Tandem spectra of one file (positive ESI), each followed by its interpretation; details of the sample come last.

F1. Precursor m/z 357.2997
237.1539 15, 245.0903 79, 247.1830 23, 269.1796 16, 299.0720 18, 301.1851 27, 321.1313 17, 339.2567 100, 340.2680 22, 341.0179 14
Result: Ion formula C21H41O4+; adduct and structure open. A better scan would help confirm this. Much of the strong signal is not assigned to this ion. Elutes at 14.0 min.

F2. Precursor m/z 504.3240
319.1099 7 C17H20O4P+, 375.1707 100 C21H28O4P+, 431.2339 63 C25H36O4P+, 487.2962 17 C29H44O4P+
Result: Ion formula probably C29H47NO4P+. (p = 0.59). Elutes at 13.3 min.
Ranked candidates for C29H43O4P [M+NH4]+: 38% CC(C)(C)c1cc2c(c(C(C)(C)C)c1)OP(=O)(O)Oc1c(cc(C(C)(C)C)cc1C(C)(C)C)C2; 62% something else

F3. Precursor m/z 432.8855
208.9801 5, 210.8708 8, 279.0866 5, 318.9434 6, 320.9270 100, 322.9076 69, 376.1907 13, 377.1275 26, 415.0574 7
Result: Likely inorganic or metal-containing ion. A better scan would help confirm this. (p = 0.78). Elutes at 13.1 min.

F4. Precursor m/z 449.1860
97.0050 8 CH6O3P+, 117.0101 100, 147.0206 47 C5H8O3P+, 149.0362 13 C5H10O3P+, 165.0310 27 C5H10O4P+, 179.0467 14 C6H12O4P+, 213.0073 15 C5H11O5P2+, 243.0180 77 C6H13O6P2+, 361.0960 13 C15H23O6P2+, 417.1588 15 C19H31O6P2+
Result: Ion formula probably C20H35O7P2+. (p = 0.58). Elutes at 13.4 min.

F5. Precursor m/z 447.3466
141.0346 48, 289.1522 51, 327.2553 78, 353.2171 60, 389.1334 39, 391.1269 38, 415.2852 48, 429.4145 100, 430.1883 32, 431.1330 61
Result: Ion formula probably C28H47O4+. Much of the strong signal is not assigned to this ion. Elutes at 12.4 min.

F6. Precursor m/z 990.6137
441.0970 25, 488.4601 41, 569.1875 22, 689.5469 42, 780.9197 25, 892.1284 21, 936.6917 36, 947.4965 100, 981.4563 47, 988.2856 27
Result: Ion formula probably C58H90NO8P2+. Another ion of the same compound would help confirm this. Much of the strong signal is not assigned to this ion. Elutes at 13.5 min.

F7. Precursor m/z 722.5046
121.0648 17 C8H9O+, 131.0702 8 C6H11O3+, 133.0860 100 C6H13O3+, 147.0804 16 C10H11O+, 149.0960 6 C10H13O+, 165.0908 16 C10H13O2+, 177.1121 20 C8H17O4+, 247.2054 54 C17H27O+, 273.2209 7 C19H29O+, 291.2315 75 C19H31O2+
Result: [M+NH4]+ of C37H68O12; a weak lead is CCCCCCCCCc1ccc(OCCOCCOCCOCCOCCOCCOCCOCCOCCOCCOCCO)cc1 or something close to it. Class: Phenol ethers. (p = 0.53). Elutes at 14.0 min.
Ranked candidates for C37H68O12 [M+NH4]+: 34% CCCCCCCCCc1ccc(OCCOCCOCCOCCOCCOCCOCCOCCOCCOCCOCCO)cc1; 5% CCCCCCC(C)(C)c1ccc(OCCOCCOCCOCCOCCOCCOCCOCCOCCOCCOCCO)cc1; 5% CCC(C)CCC(CC)c1ccc(OCCOCCOCCOCCOCCOCCOCCOCCOCCOCCOCCO)cc1; 4% CCCCCC(C)(CC)c1ccc(OCCOCCOCCOCCOCCOCCOCCOCCOCCOCCOCCO)cc1; 52% something else

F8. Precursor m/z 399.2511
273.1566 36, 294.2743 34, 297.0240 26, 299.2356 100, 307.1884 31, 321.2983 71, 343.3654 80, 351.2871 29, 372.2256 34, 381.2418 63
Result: Ion formula C18H40O7P+; adduct and structure open. A better scan would help confirm this. Elutes at 13.2 min.

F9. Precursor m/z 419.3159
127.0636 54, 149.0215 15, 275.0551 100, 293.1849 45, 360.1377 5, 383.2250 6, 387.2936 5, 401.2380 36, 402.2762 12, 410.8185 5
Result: Ion formula probably C26H43O4+. A better scan would help confirm this. Much of the strong signal is not assigned to this ion. Elutes at 12.7 min.

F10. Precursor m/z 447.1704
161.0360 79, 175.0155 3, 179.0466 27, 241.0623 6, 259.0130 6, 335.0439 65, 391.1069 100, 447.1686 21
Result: Mass differences fit C4H8 to 391.1069. Candidate ion formulas, none certain: C20H33O7P2+ (100% of fragment height). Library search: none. Elutes at 13.9 min.

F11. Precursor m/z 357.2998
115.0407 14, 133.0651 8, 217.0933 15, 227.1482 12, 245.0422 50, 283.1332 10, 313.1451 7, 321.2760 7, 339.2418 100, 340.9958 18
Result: Ion formula probably C21H41O4+. A better scan would help confirm this. Much of the strong signal is not assigned to this ion. Elutes at 12.3 min.

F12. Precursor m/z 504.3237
319.1080 6 C17H20O4P+, 375.1708 100 C21H28O4P+, 431.2332 64 C25H36O4P+, 487.2949 19 C29H44O4P+
Result: Ion formula probably C29H47NO4P+. (p = 0.59). Elutes at 12.2 min.
Ranked candidates for C29H43O4P [M+NH4]+: 38% CC(C)(C)c1cc2c(c(C(C)(C)C)c1)OP(=O)(O)Oc1c(cc(C(C)(C)C)cc1C(C)(C)C)C2; 62% something else

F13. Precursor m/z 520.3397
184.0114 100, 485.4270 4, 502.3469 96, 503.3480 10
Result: Ion formula probably C26H51NO7P+. A better scan would help confirm this. Much of the strong signal is not assigned to this ion. Elutes at 14.0 min.

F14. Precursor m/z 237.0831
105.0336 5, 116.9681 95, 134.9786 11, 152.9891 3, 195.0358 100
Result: Reads as calcium adduct ion (CaC8H21O3S+). (p = 0.93). Elutes at 14.2 min.

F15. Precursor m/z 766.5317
121.0648 17 C8H9O+, 131.0702 10 C6H11O3+, 133.0859 100 C6H13O3+, 147.0805 13 C10H11O+, 149.0960 8 C10H13O+, 165.0908 14 C10H13O2+, 177.1119 20 C8H17O4+, 247.2054 52 C17H27O+, 291.2315 73 C19H31O2+, 668.4732 17 C37H66NO9+
Result: [M+NH4]+ of C39H72O13; a weak lead is CCCCCCCCCc1ccc(OCCOCCOCCOCCOCCOCCOCCOCCOCCOCCOCCOCCO)cc1 or something close to it. Class: Phenol ethers. (p = 0.53). Elutes at 13.8 min.
Ranked candidates for C39H72O13 [M+NH4]+: 36% CCCCCCCCCc1ccc(OCCOCCOCCOCCOCCOCCOCCOCCOCCOCCOCCOCCO)cc1; 4% CCC(C)CCC(CC)c1ccc(OCCOCCOCCOCCOCCOCCOCCOCCOCCOCCOCCOCCO)cc1; 3% CCCCCCC(C)(C)c1ccc(OCCOCCOCCOCCOCCOCCOCCOCCOCCOCCOCCOCCO)cc1; 57% something else

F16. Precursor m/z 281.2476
95.0855 18 C7H11+, 97.1013 14 C7H13+, 105.0335 21, 109.1011 16 C8H13+, 111.1170 11 C8H15+, 123.1166 14 C9H15+, 149.1325 10 C11H17+, 245.2256 18 C18H29+, 263.2352 36, 281.2468 100 precursor
Result: Ion formula C18H33O2+; adduct and structure open. (p = 1.00). Elutes at 12.9 min.

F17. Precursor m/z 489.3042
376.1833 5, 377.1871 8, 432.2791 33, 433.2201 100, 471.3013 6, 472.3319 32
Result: Ion formula probably C29H44O4P+. The selected precursor is its M+2 isotope peak. Elutes at 13.1 min.

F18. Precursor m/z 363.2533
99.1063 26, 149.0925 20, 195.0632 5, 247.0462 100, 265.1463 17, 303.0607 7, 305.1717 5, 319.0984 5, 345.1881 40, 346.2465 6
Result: Ion formula C22H35O4+; adduct and structure open. A better scan would help confirm this. Much of the strong signal is not assigned to this ion. Elutes at 12.7 min.

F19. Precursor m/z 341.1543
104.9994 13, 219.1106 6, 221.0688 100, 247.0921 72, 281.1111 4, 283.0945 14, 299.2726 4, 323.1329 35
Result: Ion formula probably C24H21O2+. A better scan would help confirm this. Much of the strong signal is not assigned to this ion. Elutes at 12.5 min.

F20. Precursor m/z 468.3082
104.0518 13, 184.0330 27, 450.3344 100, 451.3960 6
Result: Ion formula C22H47NO7P+; adduct and structure open. A better scan would help confirm this. Much of the strong signal is not assigned to this ion. Elutes at 12.3 min.

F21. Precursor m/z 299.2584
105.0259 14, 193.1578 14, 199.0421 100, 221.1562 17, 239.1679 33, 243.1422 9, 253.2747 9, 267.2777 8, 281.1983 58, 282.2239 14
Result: Ion formula probably C18H35O3+. A better scan would help confirm this. Much of the strong signal is not assigned to this ion. Elutes at 13.1 min.

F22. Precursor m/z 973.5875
319.1367 9, 375.1562 62, 431.1879 64 C24H33O3P2+, 487.3291 100 C23H53O6P2+, 887.9366 4, 937.3790 4, 955.5685 5, 956.6548 5
Result: Ion formula probably C58H87O8P2+. A better scan would help confirm this. (p = 0.82). Elutes at 13.3 min.
Ranked candidates for C29H43O4P [2M+H]+: 30% CC(C)(C)c1cc2c(c(C(C)(C)C)c1)OP(=O)(O)Oc1c(cc(C(C)(C)C)cc1C(C)(C)C)C2; 70% something else

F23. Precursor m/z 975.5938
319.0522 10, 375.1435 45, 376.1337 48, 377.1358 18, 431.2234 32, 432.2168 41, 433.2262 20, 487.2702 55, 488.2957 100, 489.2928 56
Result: Ion formula probably C58H87O8P2+. The selected precursor is its M+2 isotope peak. (p = 0.76). Elutes at 13.4 min.

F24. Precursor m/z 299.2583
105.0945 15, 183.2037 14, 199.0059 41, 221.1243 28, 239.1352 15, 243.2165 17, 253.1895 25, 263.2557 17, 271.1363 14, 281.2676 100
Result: Ion formula probably C18H35O3+. Much of the strong signal is not assigned to this ion. Elutes at 14.1 min.

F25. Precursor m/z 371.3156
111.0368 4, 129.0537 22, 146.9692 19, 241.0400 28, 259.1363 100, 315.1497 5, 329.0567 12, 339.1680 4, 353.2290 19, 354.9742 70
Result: Ion formula C22H43O4+; adduct and structure open. A better scan would help confirm this. Much of the strong signal is not assigned to this ion. Elutes at 12.4 min.

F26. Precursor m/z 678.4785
121.0647 18 C8H9O+, 131.0701 8 C6H11O3+, 133.0859 100 C6H13O3+, 147.0803 15 C10H11O+, 149.0961 7 C10H13O+, 165.0908 20 C10H13O2+, 177.1120 21 C8H17O4+, 209.1167 8 C12H17O3+, 247.2053 45 C17H27O+, 291.2314 74 C19H31O2+
Result: [M+NH4]+ of C35H64O11; a weak lead is CCCCCCCCCc1ccc(OCCOCCOCCOCCOCCOCCOCCOCCOCCOCCO)cc1 or something close to it. Class: Phenol ethers. (p = 0.53). Elutes at 14.1 min.
Ranked candidates for C35H64O11 [M+NH4]+: 27% CCCCCCCCCc1ccc(OCCOCCOCCOCCOCCOCCOCCOCCOCCOCCO)cc1; 6% CC(C)CC(C)CC(C)c1ccc(OCCOCCOCCOCCOCCOCCOCCOCCOCCOCCO)cc1; 6% CCC(C)CCC(CC)c1ccc(OCCOCCOCCOCCOCCOCCOCCOCCOCCOCCO)cc1; 4% CCCCCCC(C)(C)c1ccc(OCCOCCOCCOCCOCCOCCOCCOCCOCCOCCO)cc1; 3% CC(C)CCCCCCc1ccc(OCCOCCOCCOCCOCCOCCOCCOCCOCCOCCO)cc1; 54% something else

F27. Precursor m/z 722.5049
121.0647 13 C8H9O+, 133.0858 100 C6H13O3+, 147.0803 13 C10H11O+, 149.0967 7 C10H13O+, 165.0903 15 C10H13O2+, 177.1120 19 C8H17O4+, 184.0733 16 C9H12O4+•, 247.2054 50 C17H27O+, 273.2209 10 C19H29O+, 291.2314 68 C19H31O2+
Result: [M+NH4]+ of C37H68O12; a weak lead is CCCCCCCCCc1ccc(OCCOCCOCCOCCOCCOCCOCCOCCOCCOCCOCCO)cc1 or something close to it. Class: Phenol ethers. (p = 0.52). Elutes at 12.8 min.
Ranked candidates for C37H68O12 [M+NH4]+: 22% CCCCCCCCCc1ccc(OCCOCCOCCOCCOCCOCCOCCOCCOCCOCCOCCO)cc1; 5% CCCCCCC(C)(C)c1ccc(OCCOCCOCCOCCOCCOCCOCCOCCOCCOCCOCCO)cc1; 5% CCC(C)CCC(CC)c1ccc(OCCOCCOCCOCCOCCOCCOCCOCCOCCOCCOCCO)cc1; 4% CCCCCC(C)(CC)c1ccc(OCCOCCOCCOCCOCCOCCOCCOCCOCCOCCOCCO)cc1; 64% something else

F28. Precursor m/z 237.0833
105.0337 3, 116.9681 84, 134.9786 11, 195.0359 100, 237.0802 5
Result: Reads as calcium adduct ion (CaC8H21O3S+). (p = 0.93). Elutes at 12.5 min.

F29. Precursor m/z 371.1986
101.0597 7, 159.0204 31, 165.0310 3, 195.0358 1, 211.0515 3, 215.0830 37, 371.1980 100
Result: Likely metal adduct ion. (p = 0.51). Elutes at 13.7 min.

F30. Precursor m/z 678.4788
121.0648 21 C8H9O+, 131.0699 7 C6H11O3+, 133.0859 100 C6H13O3+, 147.0804 15 C10H11O+, 165.0909 22 C10H13O2+, 177.1120 19 C8H17O4+, 184.0726 10 C9H12O4+•, 209.1162 6 C12H17O3+, 247.2054 49 C17H27O+, 291.2315 69 C19H31O2+
Result: [M+NH4]+ of C35H64O11; a weak lead is CCCCCCCCCc1ccc(OCCOCCOCCOCCOCCOCCOCCOCCOCCOCCO)cc1 or something close to it. Class: Phenol ethers. (p = 0.52). Elutes at 12.8 min.
Ranked candidates for C35H64O11 [M+NH4]+: 18% CCCCCCCCCc1ccc(OCCOCCOCCOCCOCCOCCOCCOCCOCCOCCO)cc1; 6% CC(C)CC(C)CC(C)c1ccc(OCCOCCOCCOCCOCCOCCOCCOCCOCCOCCO)cc1; 6% CCC(C)CCC(CC)c1ccc(OCCOCCOCCOCCOCCOCCOCCOCCOCCOCCO)cc1; 4% CCCCCCC(C)(C)c1ccc(OCCOCCOCCOCCOCCOCCOCCOCCOCCOCCO)cc1; 3% CC(C)CCCCCCc1ccc(OCCOCCOCCOCCOCCOCCOCCOCCOCCOCCO)cc1; 63% something else

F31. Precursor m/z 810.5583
121.0648 37 C8H9O+, 133.0859 100 C6H13O3+, 147.0804 31 C10H11O+, 149.0959 17 C10H13O+, 163.1121 12 C11H15O+, 165.0904 18 C10H13O2+, 177.1124 10 C8H17O4+, 207.9980 22, 247.2051 94 C17H27O+, 291.2314 63 C19H31O2+
Result: [M+NH4]+ of C41H76O14; a weak lead is CCCCCCCCCc1ccc(OCCOCCOCCOCCOCCOCCOCCOCCOCCOCCOCCOCCOCCO)cc1 or something close to it. Class: Phenol ethers. (p = 0.52). Elutes at 13.9 min.
Ranked candidates for C41H76O14 [M+NH4]+: 38% CCCCCCCCCc1ccc(OCCOCCOCCOCCOCCOCCOCCOCCOCCOCCOCCOCCOCCO)cc1; 6% CCC(C)CCC(CC)c1ccc(OCCOCCOCCOCCOCCOCCOCCOCCOCCOCCOCCOCCOCCO)cc1; 5% CCCCCCC(C)(C)c1ccc(OCCOCCOCCOCCOCCOCCOCCOCCOCCOCCOCCOCCOCCO)cc1; 4% CCCCCC(C)(CC)c1ccc(OCCOCCOCCOCCOCCOCCOCCOCCOCCOCCOCCOCCOCCO)cc1; 47% something else

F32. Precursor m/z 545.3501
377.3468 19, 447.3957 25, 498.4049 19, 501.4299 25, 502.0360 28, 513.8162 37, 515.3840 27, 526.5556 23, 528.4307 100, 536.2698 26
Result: Ion formula probably C31H50N2O4P+. Another ion of the same compound would help confirm this. Much of the strong signal is not assigned to this ion. Elutes at 13.1 min.

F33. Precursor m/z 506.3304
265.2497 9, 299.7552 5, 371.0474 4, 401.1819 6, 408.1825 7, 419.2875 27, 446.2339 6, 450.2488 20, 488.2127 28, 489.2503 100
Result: Ion formula probably C29H47NO4P+. The selected precursor is its M+2 isotope peak. Elutes at 14.0 min.

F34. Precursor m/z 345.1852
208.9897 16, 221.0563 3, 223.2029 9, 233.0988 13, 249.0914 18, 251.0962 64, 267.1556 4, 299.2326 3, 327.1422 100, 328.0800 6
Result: Ion formula probably C24H25O2+. A better scan would help confirm this. Much of the strong signal is not assigned to this ion. Elutes at 12.5 min.

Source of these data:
Organism or sample type: Homo sapiens
Mass spectrometer: LTQ Orbitrap Velos
Time: 24 h
Strain: Calu-3
Treatment: mock infection
Material: cultured lung cells, lipid extract
Method: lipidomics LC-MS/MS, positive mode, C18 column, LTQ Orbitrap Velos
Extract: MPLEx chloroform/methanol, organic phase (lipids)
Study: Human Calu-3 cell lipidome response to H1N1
